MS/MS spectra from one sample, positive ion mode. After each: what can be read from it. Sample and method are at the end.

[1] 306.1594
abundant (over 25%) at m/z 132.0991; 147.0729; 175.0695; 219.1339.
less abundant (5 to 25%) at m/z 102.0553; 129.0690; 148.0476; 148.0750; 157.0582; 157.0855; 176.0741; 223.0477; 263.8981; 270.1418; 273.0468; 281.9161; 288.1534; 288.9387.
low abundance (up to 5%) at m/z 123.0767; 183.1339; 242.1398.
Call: Fragments with one fitting formula: 102.0553 C4H8NO2+. tR 0.8 min.

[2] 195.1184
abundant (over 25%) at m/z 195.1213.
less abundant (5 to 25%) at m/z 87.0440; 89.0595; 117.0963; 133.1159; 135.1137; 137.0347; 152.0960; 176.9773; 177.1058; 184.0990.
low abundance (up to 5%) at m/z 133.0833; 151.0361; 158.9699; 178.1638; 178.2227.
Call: No annotation. tR 0.8 min.

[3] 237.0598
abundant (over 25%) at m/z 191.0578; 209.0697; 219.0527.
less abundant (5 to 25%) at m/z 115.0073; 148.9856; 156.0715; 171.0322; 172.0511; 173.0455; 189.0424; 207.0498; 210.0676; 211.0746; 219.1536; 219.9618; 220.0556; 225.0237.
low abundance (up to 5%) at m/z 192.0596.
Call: Losses from the precursor: CH2O to 207.0498, CH2O2 + H2O to 173.0455. tR 0.9 min.

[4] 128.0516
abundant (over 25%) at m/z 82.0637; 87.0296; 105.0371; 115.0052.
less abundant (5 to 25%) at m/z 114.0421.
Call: Tentative composition C6H10NS+. This scan alone may not settle the call. Much of the strong signal is not assigned to this ion. tR 0.9 min.

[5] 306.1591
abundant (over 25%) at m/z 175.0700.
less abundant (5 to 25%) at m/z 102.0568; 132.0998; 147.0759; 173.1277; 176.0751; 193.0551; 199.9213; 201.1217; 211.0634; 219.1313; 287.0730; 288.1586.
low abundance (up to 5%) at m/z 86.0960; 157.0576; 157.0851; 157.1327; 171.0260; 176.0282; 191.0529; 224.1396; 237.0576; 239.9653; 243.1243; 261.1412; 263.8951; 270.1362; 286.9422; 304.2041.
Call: Fragments with one fitting formula: 102.0568 C4H8NO2+. tR 0.9 min.

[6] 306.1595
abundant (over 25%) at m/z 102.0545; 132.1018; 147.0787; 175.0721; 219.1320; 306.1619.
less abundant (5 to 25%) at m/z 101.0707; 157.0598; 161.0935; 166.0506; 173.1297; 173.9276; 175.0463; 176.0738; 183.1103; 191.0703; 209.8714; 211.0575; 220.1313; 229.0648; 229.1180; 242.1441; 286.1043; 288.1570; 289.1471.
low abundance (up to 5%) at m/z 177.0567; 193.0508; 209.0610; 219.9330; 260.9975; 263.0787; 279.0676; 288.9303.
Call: Fragments with one fitting formula: 102.0545 C4H8NO2+, 101.0707 C4H9N2O+. tR 0.9 min.

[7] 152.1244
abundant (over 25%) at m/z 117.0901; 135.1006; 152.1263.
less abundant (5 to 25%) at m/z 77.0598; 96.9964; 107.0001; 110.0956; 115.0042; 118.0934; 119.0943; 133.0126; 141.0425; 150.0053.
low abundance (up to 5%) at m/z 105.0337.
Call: Unassigned. tR 0.9 min.

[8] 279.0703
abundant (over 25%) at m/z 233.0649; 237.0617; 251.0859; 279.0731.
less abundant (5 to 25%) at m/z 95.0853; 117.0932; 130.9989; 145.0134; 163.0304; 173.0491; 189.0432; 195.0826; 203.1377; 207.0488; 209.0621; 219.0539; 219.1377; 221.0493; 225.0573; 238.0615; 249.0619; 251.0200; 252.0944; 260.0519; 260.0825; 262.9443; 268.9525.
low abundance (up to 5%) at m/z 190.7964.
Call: Losses from the precursor: CH2O to 249.0619, C2H2O to 237.0617, CH2O2 to 233.0649. tR 1.0 min.

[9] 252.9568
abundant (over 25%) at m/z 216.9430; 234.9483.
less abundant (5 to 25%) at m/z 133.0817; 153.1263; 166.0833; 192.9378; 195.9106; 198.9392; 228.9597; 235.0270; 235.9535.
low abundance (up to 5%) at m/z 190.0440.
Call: Likely inorganic or metal-containing ion. (p = 0.80). tR 1.0 min.

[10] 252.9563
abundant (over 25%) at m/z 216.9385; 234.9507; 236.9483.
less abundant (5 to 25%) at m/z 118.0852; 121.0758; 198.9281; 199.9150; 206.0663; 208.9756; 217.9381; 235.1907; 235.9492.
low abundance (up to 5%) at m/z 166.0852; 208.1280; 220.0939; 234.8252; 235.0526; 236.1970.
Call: Likely inorganic or metal-containing ion. (p = 0.80). tR 1.1 min.

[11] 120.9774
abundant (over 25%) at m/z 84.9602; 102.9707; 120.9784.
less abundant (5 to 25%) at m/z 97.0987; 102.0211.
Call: Likely inorganic or metal-containing ion. (p = 0.80). tR 1.2 min.

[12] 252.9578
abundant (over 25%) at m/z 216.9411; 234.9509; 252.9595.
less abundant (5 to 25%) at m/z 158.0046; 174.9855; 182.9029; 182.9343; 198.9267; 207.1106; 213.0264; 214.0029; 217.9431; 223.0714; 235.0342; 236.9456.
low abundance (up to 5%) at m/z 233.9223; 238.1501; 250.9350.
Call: Likely inorganic or metal-containing ion. (p = 0.80). tR 1.2 min.

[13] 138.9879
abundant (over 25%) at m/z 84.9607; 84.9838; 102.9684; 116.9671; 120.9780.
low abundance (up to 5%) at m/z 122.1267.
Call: Likely inorganic or metal-containing ion. This scan alone may not settle the call. (p = 0.77). tR 1.2 min.

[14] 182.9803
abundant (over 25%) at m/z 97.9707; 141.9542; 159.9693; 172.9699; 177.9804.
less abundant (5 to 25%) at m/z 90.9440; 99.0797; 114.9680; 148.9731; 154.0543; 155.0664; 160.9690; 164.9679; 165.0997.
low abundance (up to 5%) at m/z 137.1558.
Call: Likely inorganic or metal-containing ion. (p = 0.80). tR 1.2 min.

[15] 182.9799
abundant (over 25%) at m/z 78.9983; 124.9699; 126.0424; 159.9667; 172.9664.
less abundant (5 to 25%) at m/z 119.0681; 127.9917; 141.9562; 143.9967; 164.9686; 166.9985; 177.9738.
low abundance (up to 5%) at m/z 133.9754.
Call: Likely inorganic or metal-containing ion. This scan alone may not settle the call. (p = 0.78). tR 1.2 min.

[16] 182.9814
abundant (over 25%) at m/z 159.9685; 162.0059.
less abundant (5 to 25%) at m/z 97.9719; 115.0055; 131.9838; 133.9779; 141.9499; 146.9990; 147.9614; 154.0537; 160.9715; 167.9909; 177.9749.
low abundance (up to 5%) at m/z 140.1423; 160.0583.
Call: Likely inorganic or metal-containing ion. This scan alone may not settle the call. (p = 0.75). tR 1.3 min.

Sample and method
Species: Homo sapiens
MS platform: maXis
Material: facial skin swab
Extract: ethanol-water 1:1
Clinical group: healthy
Method: C18 reverse phase, ESI positive, maXis
Dataset: Shiseido skin samples
MassIVE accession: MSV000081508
